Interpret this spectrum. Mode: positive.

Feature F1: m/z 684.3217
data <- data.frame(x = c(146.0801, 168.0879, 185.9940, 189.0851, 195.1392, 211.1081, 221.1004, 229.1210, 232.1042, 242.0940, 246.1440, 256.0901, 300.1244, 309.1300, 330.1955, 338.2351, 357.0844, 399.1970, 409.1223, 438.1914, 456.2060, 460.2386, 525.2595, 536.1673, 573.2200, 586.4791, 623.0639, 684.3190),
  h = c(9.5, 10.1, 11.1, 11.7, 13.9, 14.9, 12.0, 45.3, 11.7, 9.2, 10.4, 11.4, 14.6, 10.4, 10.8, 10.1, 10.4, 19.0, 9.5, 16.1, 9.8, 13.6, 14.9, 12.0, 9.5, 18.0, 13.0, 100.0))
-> By mass alone: 146.0801 C6H12NO3+. Retention time: 115 s.

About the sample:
Sample origin: Homo sapiens
Acquired on: maXis
Study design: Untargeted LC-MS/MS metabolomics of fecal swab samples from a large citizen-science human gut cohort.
Clinical group: healthy
Extract: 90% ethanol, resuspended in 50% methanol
Material: feces
Data set: AmericanGut3K dataset
